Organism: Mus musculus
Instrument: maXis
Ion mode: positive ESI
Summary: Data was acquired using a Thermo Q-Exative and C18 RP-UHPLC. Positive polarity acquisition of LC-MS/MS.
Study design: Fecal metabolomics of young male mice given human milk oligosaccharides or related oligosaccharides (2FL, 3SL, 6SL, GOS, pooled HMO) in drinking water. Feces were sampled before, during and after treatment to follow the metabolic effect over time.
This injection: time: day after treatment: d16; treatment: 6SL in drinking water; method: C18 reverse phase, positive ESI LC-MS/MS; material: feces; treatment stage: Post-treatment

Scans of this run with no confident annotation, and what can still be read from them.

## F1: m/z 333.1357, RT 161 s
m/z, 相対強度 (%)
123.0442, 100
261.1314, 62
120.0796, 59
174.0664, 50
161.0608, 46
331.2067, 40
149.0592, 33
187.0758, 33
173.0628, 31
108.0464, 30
Low-mass fragments fit 123.0442 C7H7O2+.

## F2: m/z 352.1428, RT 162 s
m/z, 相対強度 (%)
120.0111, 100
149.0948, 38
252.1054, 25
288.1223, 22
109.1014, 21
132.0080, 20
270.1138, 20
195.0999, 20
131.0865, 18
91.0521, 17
Low-mass fragments fit 109.1014 C8H13+.

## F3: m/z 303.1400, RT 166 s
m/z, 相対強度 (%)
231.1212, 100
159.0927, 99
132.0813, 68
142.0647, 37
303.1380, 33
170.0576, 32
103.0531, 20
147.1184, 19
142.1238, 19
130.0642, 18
Low-mass fragments fit 130.0642 C9H8N+.

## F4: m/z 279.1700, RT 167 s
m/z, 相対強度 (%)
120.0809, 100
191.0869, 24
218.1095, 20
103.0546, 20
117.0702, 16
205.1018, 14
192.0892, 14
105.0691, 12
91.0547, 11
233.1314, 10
Tentatively Phenylalanylisoleucine, CCC(C)C(NC(=O)C(N)Cc1ccccc1)C(=O)O or a related isomer (C15H22N2O3, [M+H]+).
Peaks: 91.0547: C7H7+; 103.0546: C8H7+; 105.0691: C8H9+; 117.0702: C9H9+; 120.0809: C8H10N+; 192.0892: C10H12N2O2+•

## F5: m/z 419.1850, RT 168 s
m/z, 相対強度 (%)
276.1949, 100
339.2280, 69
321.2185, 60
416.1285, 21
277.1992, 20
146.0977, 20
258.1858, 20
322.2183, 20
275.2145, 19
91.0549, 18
Mass differences fit SO3 to 339.2280. Low-mass fragments fit 91.0549 C7H7+.

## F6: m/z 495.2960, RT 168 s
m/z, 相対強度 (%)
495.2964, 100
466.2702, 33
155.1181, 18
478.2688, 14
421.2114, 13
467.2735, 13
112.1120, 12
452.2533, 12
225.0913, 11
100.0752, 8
Ion C28H39N4O4+, likely [M+H]+ of C28H38N4O4; structure open.
Possible structures for C28H38N4O4 [M+H]+ (probability): O=C1CC2NCCCNCCCCN(CCCN1)C(=O)CCc1ccc(O)c(c1)Oc1ccc2cc1 (in silico), p=0.17; something else, p=0.83
Peaks: 100.0752: C5H10NO+; 112.1120: C7H14N+; 155.1181: C8H15N2O+; 225.0913: C15H13O2+; 421.2114: C25H29N2O4+ (loss of C3H10N2); 452.2533: C26H34N3O4+ (loss of C2H5N); 466.2702: C27H36N3O4+ (loss of CH3N); 478.2688: C28H36N3O4+ (loss of NH3); 495.2964: C28H39N4O4+ (precursor)

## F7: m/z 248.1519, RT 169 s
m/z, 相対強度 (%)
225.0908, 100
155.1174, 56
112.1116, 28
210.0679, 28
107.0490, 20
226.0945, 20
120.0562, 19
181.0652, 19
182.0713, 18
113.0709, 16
Low-mass fragments fit 113.0709 C5H9N2O+, 112.1116 C7H14N+.

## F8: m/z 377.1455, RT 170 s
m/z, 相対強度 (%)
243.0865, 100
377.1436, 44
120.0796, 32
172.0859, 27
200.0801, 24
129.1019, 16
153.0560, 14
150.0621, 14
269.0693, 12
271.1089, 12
[M+H]+ of C17H20N4O6; best candidate, uncertain: Riboflavin, Cc1cc2nc3c(=O)[nH]c(=O)nc-3n(CC(O)C(O)C(O)CO)c2cc1C. Class: Pteridines and derivatives.
Possible structures for C17H20N4O6 [M+H]+ (probability): Riboflavin, Cc1cc2nc3c(=O)[nH]c(=O)nc-3n(CC(O)C(O)C(O)CO)c2cc1C, p=0.58; Cc1ccc2c(nc3c(=O)[nH]c(=O)nc-3n2CC(O)C(O)C(O)CO)c1C, p=0.08; something else, p=0.34
Peaks: 129.1019: C6H13N2O+; 172.0859: C10H10N3+; 269.0693: C15H11NO4+•; 271.1089: C15H15N2O3+; 377.1436: C17H21N4O6+ (precursor)

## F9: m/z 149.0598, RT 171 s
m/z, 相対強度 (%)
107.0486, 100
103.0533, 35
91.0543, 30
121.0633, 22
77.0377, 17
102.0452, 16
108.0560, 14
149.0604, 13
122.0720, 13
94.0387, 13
Ion C9H9O2+, likely [M+H]+ of C9H8O2; structure open.
Peaks: 77.0377: C6H5+ (loss of C3H4O2); 91.0543: C7H7+ (loss of C2H2O2); 103.0533: C8H7+ (loss of CH2O2); 107.0486: C7H7O+ (loss of C2H2O); 108.0560: C7H8O+•; 149.0604: C9H9O2+ (precursor)

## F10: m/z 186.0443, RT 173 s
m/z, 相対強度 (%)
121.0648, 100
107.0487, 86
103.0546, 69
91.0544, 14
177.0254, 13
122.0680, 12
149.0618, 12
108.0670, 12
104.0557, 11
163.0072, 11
Low-mass fragments fit 121.0648 C8H9O+.

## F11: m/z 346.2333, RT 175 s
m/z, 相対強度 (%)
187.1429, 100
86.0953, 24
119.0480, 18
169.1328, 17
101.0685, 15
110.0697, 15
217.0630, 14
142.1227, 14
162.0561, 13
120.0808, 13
Ion formula probably C16H32N3O5+.
Possible structures for C16H31N3O5 [M+H]+ (probability): Thr-Leu-Ile, CCC(C)C(NC(=O)C(CC(C)C)NC(=O)C(N)C(C)O)C(=O)O, p=0.15; Thr-Ile-Leu, CCC(C)C(NC(=O)C(N)C(C)O)C(=O)NC(CC(C)C)C(=O)O, p=0.09; Thr-Ile-Ile, CCC(C)C(NC(=O)C(NC(=O)C(N)C(C)O)C(C)CC)C(=O)O, p=0.08; Thr-Leu-Leu, CC(C)CC(NC(=O)C(CC(C)C)NC(=O)C(N)C(C)O)C(=O)O, p=0.06; something else, p=0.62
Peaks: 86.0953: C5H12N+; 120.0808: C8H10N+; 142.1227: C8H16NO+; 169.1328: C9H17N2O+; 187.1429: C9H19N2O2+

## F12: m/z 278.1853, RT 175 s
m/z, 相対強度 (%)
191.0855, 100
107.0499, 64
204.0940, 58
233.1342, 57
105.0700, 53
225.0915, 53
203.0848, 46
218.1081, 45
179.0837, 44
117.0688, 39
Low-mass fragments fit 117.0688 C9H9+, 107.0499 C7H7O+, 105.0700 C8H9+.

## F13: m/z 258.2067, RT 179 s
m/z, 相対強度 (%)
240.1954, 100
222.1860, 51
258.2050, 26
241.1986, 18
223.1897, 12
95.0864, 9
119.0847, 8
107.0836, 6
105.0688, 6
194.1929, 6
Composition C14H28NO3+; not identified further. This scan alone may not settle the call.
Peaks: 105.0688: C8H9+; 119.0847: C9H11+; 222.1860: C14H24NO+ (loss of 2 H2O); 240.1954: C14H26NO2+ (loss of H2O); 258.2050: C14H28NO3+ (precursor)

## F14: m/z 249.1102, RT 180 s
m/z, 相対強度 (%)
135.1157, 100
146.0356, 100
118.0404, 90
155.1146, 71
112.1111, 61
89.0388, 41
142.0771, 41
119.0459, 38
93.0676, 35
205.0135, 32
Ion formula probably C12H18NaO4+. This ion alone may not settle the call.

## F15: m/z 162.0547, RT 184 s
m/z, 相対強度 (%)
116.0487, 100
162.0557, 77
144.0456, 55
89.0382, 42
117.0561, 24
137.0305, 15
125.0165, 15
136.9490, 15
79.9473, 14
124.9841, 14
Ion C9H8NO2+, likely [M+H]+ of C9H7NO2; structure open.

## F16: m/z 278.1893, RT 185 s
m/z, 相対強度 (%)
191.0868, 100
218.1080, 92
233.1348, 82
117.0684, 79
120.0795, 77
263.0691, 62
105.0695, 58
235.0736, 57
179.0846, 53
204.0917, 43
Composition C20H24N+; not identified further. Much of the strong signal is not assigned to this ion.

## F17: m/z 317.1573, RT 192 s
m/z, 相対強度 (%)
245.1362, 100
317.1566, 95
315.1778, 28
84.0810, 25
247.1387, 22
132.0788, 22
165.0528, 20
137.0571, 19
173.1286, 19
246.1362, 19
Low-mass fragments fit 84.0810 C5H10N+.

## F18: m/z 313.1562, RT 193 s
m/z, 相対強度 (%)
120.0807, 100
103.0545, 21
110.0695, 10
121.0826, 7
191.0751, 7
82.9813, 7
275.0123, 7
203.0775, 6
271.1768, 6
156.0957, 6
Tentatively Phe-Phe, NC(Cc1ccccc1)C(=O)NC(Cc1ccccc1)C(=O)O or a related isomer (C18H20N2O3, [M+H]+). This scan alone may not settle the call.
Possible structures for C18H20N2O3 [M+H]+ (probability): Phe-Phe, NC(Cc1ccccc1)C(=O)NC(Cc1ccccc1)C(=O)O, p=0.54; something else, p=0.46
Peaks: 103.0545: C8H7+; 120.0807: C8H10N+

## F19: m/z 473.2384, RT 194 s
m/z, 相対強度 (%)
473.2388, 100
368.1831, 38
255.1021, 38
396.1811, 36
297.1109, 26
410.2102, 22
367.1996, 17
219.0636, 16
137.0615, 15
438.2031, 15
Unknown.

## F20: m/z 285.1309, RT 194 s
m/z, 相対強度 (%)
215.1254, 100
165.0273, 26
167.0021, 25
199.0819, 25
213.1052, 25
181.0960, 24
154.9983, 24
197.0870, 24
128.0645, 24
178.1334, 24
No annotation.

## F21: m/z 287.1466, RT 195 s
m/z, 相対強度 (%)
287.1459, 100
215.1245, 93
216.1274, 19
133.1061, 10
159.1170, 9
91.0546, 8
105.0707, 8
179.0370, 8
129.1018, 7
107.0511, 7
Ion C12H24NaO6+, likely [M+Na]+ of C12H24O6; structure open. Class: Carboxylic acids and derivatives. This scan alone may not settle the call.
Possible structures for C12H24O6 [M+Na]+ (probability): 3-[2-[2-(2-propoxyethoxy)ethoxy]ethoxy]propanoic acid, CCCOCCOCCOCCOCCC(=O)O, p=0.21; CC(O)COC(C)COC(C)COC(C)C(=O)O (in silico), p=0.04; something else, p=0.75
Peaks: 91.0546: C7H7+; 215.1245: C9H20NaO4+ (loss of C3H4O2); 287.1459: C12H24NaO6+ (precursor)

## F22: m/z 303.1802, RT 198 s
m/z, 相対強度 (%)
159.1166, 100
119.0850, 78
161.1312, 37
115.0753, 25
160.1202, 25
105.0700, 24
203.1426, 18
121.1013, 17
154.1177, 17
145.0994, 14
Low-mass fragments fit 121.1013 C9H13+, 115.0753 C6H11O2+.

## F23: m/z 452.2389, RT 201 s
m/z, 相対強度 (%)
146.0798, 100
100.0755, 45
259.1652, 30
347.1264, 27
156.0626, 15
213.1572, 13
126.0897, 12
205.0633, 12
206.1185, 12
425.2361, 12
Ion formula probably C22H34N3O7+. This scan alone may not settle the call.

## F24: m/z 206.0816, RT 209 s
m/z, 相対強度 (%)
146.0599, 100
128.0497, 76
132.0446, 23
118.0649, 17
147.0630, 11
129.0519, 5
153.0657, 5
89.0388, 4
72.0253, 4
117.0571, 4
[M+H]+ of C11H11NO3; best candidate, uncertain: Methyl oxindole-3-acetate, COC(=O)CC1C(=O)Nc2ccccc21.
Possible structures for C11H11NO3 [M+H]+ (probability): Methyl oxindole-3-acetate, COC(=O)CC1C(=O)Nc2ccccc21, p=0.66; 2-(4-oxo-2,3-dihydro-1H-quinolin-2-yl)acetic acid, O=C(O)CC1CC(=O)c2ccccc2N1, p=0.04; something else, p=0.30
Peaks: 118.0649: C8H8N+ (loss of C3H4O3); 128.0497: C9H6N+ (loss of C2H6O3); 132.0446: C8H6NO+ (loss of C3H6O2); 146.0599: C9H8NO+ (loss of C2H4O2)

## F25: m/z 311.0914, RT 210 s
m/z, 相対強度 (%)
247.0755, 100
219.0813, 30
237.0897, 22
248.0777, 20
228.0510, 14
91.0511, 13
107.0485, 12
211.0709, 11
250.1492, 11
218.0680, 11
Ion C18H15O5+, likely [M+H]+ of C18H14O5; structure open.
Peaks: 107.0485: C7H7O+; 219.0813: C16H11O+ (loss of C2H4O4); 237.0897: C16H13O2+ (loss of C2H2O3); 247.0755: C17H11O2+ (loss of CH2O2 + H2O)

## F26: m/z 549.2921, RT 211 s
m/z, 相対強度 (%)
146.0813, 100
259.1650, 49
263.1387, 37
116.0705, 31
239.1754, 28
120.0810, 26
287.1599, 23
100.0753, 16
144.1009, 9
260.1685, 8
Ion formula probably C27H41N4O8+.
Peaks: 100.0753: C5H10NO+; 116.0705: C5H10NO2+; 120.0810: C8H10N+; 144.1009: C7H14NO2+; 146.0813: C6H12NO3+; 239.1754: C13H23N2O2+; 259.1650: C12H23N2O4+; 263.1387: C14H19N2O3+; 287.1599: C13H23N2O5+

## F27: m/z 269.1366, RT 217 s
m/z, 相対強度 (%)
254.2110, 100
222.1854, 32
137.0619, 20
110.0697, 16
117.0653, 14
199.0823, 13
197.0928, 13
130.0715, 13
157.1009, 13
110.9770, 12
Low-mass fragments fit 157.1009 C12H13+, 117.0653 C4H9N2O2+.

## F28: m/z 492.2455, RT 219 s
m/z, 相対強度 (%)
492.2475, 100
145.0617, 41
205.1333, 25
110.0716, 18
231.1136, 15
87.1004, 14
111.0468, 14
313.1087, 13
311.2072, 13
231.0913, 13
Unknown.

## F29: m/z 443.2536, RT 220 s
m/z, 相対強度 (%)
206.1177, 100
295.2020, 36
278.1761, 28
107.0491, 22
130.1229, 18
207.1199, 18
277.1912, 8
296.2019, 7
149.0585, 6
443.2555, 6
Ion C25H35N2O5+, likely [M+H]+ of C25H34N2O5; structure open.
Possible structures for C25H34N2O5 [M+H]+ (probability): O=C(CCc1ccc(O)cc1)NCCCN(CCCCO)C(=O)CCc1ccc(O)cc1 (in silico), p=0.18; something else, p=0.82
Peaks: 107.0491: C7H7O+; 130.1229: C7H16NO+; 149.0585: C9H9O2+; 206.1177: C12H16NO2+; 277.1912: C16H25N2O2+; 278.1761: C16H24NO3+; 295.2020: C16H27N2O3+; 296.2019: C20H26NO+

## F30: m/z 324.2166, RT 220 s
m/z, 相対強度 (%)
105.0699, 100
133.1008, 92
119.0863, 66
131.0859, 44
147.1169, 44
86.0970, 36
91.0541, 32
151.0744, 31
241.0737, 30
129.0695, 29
Likely JA-L-Ile, CCC=CCC1C(=O)CCC1CC(=O)NC(C(=O)O)C(C)CC or a close isomer (C18H29NO4, [M+H]+).
Possible structures for C18H29NO4 [M+H]+ (probability): JA-L-Ile, CCC=CCC1C(=O)CCC1CC(=O)NC(C(=O)O)C(C)CC, p=0.50; CCC=CCC1C(=O)CCC1CC(=O)NC(CC(C)C)C(=O)O, p=0.18; something else, p=0.32
Peaks: 86.0970: C5H12N+; 91.0541: C7H7+; 105.0699: C8H9+; 119.0863: C9H11+; 129.0695: C10H9+; 131.0859: C10H11+; 133.1008: C10H13+; 147.1169: C11H15+; 151.0744: C9H11O2+
